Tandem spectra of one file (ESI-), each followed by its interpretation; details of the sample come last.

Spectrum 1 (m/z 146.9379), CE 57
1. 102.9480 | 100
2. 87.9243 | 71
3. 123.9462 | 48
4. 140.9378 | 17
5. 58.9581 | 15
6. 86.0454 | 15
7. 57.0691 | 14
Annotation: Likely iron adduct ion: FeC2H3O4-. Confidence 0.96. Observed at 0.6 min.

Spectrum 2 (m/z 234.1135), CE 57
1. 190.0871 | 100 [C11H12NO2- loss of C2H4O]
2. 234.1135 | 92 [C13H16NO3- precursor]
3. 164.0708 | 62 [C9H10NO2- loss of C4H6O]
4. 86.0238 | 34 [C3H4NO2-]
5. 147.0444 | 29 [C9H7O2- loss of C4H9NO]
6. 86.0601 | 15 [C4H8NO-]
7. 104.9420 | 11
8. 98.0605 | 11 [C5H8NO-]
9. 91.0541 | 10 [C7H7-]
10. 156.1588 | 7
Annotation: [M-H]- of C13H17NO3, probably Phe-C4:0, CCCC(=O)NC(Cc1ccccc1)C(=O)O. Class: Carboxylic acids and derivatives. Confidence 0.78. The spectrum may be mixed. Observed at 0.6 min.
Structure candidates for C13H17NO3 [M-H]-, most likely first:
78% Phe-C4:0, CCCC(=O)NC(Cc1ccccc1)C(=O)O
10% 2-(2-methylpropanoylamino)-3-phenylpropanoic acid, CC(C)C(=O)NC(Cc1ccccc1)C(=O)O
12% not listed

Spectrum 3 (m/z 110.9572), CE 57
1. 110.9572 | 100 [CH3O2S2- precursor]
2. 95.9336 | 95
3. 79.9564 | 23
4. 64.9693 | 5 [HO2S- loss of CH2S]
Annotation: Tentatively (sulfanylsulfonyl)methane, CS(=O)(=O)S (CH4O2S2, [M-H]-). Class: Sulfonyls. Confidence 0.53. Observed at 0.6 min.
Structure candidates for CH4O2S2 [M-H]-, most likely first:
53% (sulfanylsulfonyl)methane, CS(=O)(=O)S
14% sulfinosulfanylmethane, CSS(=O)O
33% not listed

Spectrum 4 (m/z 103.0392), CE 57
1. 59.0129 | 100 [C2H3O2- loss of C2H4O]
2. 73.0286 | 26 [C3H5O2- loss of CH2O]
3. 103.0395 | 23 [C4H7O3- precursor]
4. 68.0409 | 5
Annotation: Best ion formula, uncertain: C4H7O3-. Confidence 0.62. Observed at 0.6 min.

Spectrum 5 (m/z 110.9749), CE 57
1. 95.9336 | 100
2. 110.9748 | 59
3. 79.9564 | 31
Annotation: Likely inorganic or metal-containing ion. Confidence 0.80. The spectrum may be mixed. Observed at 0.6 min.

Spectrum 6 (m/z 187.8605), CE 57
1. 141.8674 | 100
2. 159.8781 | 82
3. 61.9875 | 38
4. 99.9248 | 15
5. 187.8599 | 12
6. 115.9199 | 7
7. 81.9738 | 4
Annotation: Likely inorganic or metal-containing ion. Confidence 0.80. Observed at 0.6 min.

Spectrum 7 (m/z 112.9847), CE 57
1. 68.9948 | 100 [CF3- loss of CO2]
2. 97.9294 | 6
Annotation: [M-H]- of C2HF3O2, probably Trifluoroacetic acid, O=C(O)C(F)(F)F. Class: Carboxylic acids and derivatives. Confidence 0.82. Observed at 0.6 min.
Structure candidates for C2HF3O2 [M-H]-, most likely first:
82% Trifluoroacetic acid, O=C(O)C(F)(F)F
18% not listed

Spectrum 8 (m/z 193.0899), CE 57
1. 79.9564 | 100
2. 193.0899 | 91 [C8H17O3S- precursor]
3. 80.9641 | 6 [HO3S-]
Annotation: Tentatively octane-1-sulfonic acid, CCCCCCCCS(=O)(=O)O (C8H18O3S, [M-H]-). Class: Organic sulfonic acids and derivatives. Confidence 0.66. Observed at 0.6 min.
Structure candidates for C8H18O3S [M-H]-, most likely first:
66% octane-1-sulfonic acid, CCCCCCCCS(=O)(=O)O
34% not listed

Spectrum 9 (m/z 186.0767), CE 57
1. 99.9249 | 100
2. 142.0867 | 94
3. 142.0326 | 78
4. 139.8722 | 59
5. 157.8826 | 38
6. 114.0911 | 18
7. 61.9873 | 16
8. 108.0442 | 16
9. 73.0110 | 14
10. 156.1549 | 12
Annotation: Best ion formula, uncertain: C8H12NO4-. Some main peaks are unassigned, so the spectrum may be mixed. The spectrum may be mixed. Observed at 0.6 min.

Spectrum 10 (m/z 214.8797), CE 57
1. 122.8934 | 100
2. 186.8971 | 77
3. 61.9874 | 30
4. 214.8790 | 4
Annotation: Likely inorganic or metal-containing ion. Confidence 0.80. Observed at 0.6 min.

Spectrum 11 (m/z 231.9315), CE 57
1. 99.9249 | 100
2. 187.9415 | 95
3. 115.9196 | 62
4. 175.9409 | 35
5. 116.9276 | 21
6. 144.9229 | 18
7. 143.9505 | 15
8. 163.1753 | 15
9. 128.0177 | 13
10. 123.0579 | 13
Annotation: Likely inorganic or metal-containing ion. Confidence 0.80. Observed at 0.6 min.

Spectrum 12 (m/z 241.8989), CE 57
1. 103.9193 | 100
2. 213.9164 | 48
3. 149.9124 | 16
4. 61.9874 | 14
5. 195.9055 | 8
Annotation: Likely inorganic or metal-containing ion. Confidence 0.80. Observed at 0.6 min.

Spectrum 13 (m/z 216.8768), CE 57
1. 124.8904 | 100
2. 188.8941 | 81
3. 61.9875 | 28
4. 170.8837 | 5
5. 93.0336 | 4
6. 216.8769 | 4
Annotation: Likely inorganic or metal-containing ion. Confidence 0.80. Observed at 0.6 min.

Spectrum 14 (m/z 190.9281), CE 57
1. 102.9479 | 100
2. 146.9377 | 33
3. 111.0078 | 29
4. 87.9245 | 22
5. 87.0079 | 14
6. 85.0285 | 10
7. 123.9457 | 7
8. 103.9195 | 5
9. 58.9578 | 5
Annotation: Likely inorganic or metal-containing ion. Confidence 0.80. Observed at 0.7 min.

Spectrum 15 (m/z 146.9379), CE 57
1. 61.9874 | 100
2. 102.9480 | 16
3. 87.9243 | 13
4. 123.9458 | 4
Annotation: Likely inorganic or metal-containing ion. A better scan would help confirm this. Confidence 0.78. The spectrum may be mixed. Observed at 0.7 min.

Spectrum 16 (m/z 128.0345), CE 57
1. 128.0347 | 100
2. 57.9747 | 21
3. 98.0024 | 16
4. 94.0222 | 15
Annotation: Best ion formula, uncertain: C5H6NO3-. May be an in-source fragment. Observed at 0.7 min.

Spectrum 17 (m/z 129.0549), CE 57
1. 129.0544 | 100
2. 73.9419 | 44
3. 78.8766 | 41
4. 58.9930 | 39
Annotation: Best ion formula, uncertain: C6H9O3-. Some main peaks are unassigned, so the spectrum may be mixed. Observed at 0.7 min.

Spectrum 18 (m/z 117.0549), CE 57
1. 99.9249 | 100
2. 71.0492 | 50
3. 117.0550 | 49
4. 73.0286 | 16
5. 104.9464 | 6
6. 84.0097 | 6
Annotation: Ion formula C5H9O3-; adduct and structure open. Observed at 0.7 min.

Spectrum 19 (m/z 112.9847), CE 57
1. 68.9948 | 100 [CF3- loss of CO2]
2. 97.9295 | 5
Annotation: [M-H]- of C2HF3O2, probably Trifluoroacetic acid, O=C(O)C(F)(F)F. Confidence 0.82. Observed at 0.7 min.
Structure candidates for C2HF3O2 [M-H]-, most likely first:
82% Trifluoroacetic acid, O=C(O)C(F)(F)F
18% not listed

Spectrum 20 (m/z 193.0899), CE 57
1. 79.9564 | 100
2. 193.0898 | 99 [C8H17O3S- precursor]
3. 80.9639 | 5 [HO3S-]
Annotation: Best ion formula, uncertain: C8H17O3S-. Class: Organic sulfonic acids and derivatives. Confidence 0.54. Observed at 0.7 min.
Structure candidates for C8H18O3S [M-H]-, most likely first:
30% octane-1-sulfonic acid, CCCCCCCCS(=O)(=O)O
70% not listed

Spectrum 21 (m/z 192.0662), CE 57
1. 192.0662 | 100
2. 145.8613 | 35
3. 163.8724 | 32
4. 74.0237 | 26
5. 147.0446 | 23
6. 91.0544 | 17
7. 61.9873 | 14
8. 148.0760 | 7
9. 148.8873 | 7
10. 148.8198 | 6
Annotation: Ion formula C10H10NO3-; adduct and structure open. Observed at 0.7 min.

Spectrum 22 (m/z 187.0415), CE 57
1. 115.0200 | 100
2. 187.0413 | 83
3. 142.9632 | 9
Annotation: Tentative formulas, best first: C8H11O3S-, score 0.48. Observed at 0.7 min.

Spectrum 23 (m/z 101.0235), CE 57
1. 55.0180 | 100 [C3H3O- loss of CH2O2]
2. 53.8973 | 42
3. 63.8900 | 38
Annotation: Best ion formula, uncertain: C4H5O3-. A better scan would help confirm this. Confidence 0.87. Observed at 0.7 min.

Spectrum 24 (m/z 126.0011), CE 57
1. 56.9795 | 100 [C2HS- loss of C3H3NO]
2. 57.9747 | 64 [CNS- loss of C4H4O]
3. 126.0011 | 16 [C5H4NOS- precursor]
4. 100.1271 | 6
Annotation: Ion C5H4NOS-, likely [M-H]- of C5H5NOS; structure open. Confidence 0.86. Observed at 0.7 min.
Structure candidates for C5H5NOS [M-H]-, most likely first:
10% Pyrithione, On1ccccc1=S
9% 5-(oxiran-2-yl)-1,2-thiazole, c1cc(C2CO2)sn1
8% 1-(1,3-thiazol-2-yl)ethenol, C=C(O)c1nccs1
73% not listed

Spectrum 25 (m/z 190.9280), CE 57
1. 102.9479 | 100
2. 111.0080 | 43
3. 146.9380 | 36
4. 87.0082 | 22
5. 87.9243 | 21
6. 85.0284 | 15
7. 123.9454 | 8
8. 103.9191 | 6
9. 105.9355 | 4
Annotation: Likely inorganic or metal-containing ion. Confidence 0.80. Observed at 0.7 min.

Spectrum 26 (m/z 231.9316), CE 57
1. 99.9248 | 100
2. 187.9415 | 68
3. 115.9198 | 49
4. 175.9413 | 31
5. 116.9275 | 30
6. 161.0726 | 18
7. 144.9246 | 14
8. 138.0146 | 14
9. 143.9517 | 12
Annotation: Likely inorganic or metal-containing ion. Confidence 0.80. Observed at 0.8 min.

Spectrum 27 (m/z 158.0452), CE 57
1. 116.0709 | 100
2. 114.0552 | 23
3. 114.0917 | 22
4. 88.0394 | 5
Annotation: Ion formula C6H8NO4-; adduct and structure open. A better scan would help confirm this. Some main peaks are unassigned, so the spectrum may be mixed. The spectrum may be mixed. Observed at 0.8 min.

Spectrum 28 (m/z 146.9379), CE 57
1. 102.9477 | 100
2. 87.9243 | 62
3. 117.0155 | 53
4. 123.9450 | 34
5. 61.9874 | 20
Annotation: Likely inorganic or metal-containing ion. Confidence 0.80. Observed at 0.8 min.

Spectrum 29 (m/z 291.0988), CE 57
1. 291.0988 | 100 [C14H15N2O5- precursor]
2. 247.1088 | 50 [C13H15N2O3- loss of CO2]
3. 203.1186 | 40 [C12H15N2O- loss of C2O4]
4. 88.0395 | 26 [C3H6NO2-]
5. 131.0368 | 18
6. 116.0498 | 14 [C8H6N-]
7. 130.0652 | 11 [C9H8N-]
8. 132.0811 | 8 [C9H10N-]
9. 132.0450 | 8 [C8H6NO-]
10. 114.0555 | 6 [C5H8NO2-]
Annotation: Best ion formula, uncertain: C14H15N2O5-. Confidence 0.56. Observed at 0.8 min.

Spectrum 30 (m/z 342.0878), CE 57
1. 134.0464 | 100
2. 107.0355 | 11
3. 116.0712 | 9 [C5H10NO2-]
4. 58.0129 | 7
5. 129.1027 | 7 [C6H13N2O-]
Annotation: Best ion formula, uncertain: C12H16N5O5S-. Confidence 0.84. Observed at 0.8 min.

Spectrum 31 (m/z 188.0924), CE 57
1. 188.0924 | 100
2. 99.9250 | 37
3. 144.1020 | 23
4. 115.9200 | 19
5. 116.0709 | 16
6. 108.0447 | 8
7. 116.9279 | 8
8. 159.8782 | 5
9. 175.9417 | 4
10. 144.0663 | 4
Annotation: Ion C8H14NO4-, likely [M-H]- of C8H15NO4; structure open. Observed at 0.8 min.

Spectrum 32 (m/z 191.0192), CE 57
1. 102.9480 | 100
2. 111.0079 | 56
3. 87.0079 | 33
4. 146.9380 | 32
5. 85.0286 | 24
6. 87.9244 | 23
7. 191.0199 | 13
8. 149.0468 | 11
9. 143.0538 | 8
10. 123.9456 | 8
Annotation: Ion formula C6H7O7-; adduct and structure open. Some main peaks are unassigned, so the spectrum may be mixed. The spectrum may be mixed. Observed at 0.8 min.

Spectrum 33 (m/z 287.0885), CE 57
1. 241.0829 | 100 [C8H18O6P- loss of CH2O2]
2. 257.1137 | 22
3. 243.0991 | 21 [C8H20O6P- loss of CO2]
4. 141.0390 | 15
5. 68.0043 | 14
Annotation: Best ion formula, uncertain: C9H20O8P-. Confidence 0.54. Observed at 0.8 min.

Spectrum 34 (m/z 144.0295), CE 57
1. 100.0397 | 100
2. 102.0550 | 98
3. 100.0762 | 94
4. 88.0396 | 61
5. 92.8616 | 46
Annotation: Best ion formula, uncertain: C5H6NO4-. The spectrum may be mixed. Observed at 0.9 min.

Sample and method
Mass spectrometer: Thermo Q Exactive HF hybrid Orbitrap
Medium: Brain Heart Infusion
Dose: 20 µM
Material: bacterial growth medium
Treatment: Tolazamide
Run type: medium control
Sample: chromatography: HILIC; ACQUITY UPLC BEH Amide (150 x 2.1mm,1.7um)
Study: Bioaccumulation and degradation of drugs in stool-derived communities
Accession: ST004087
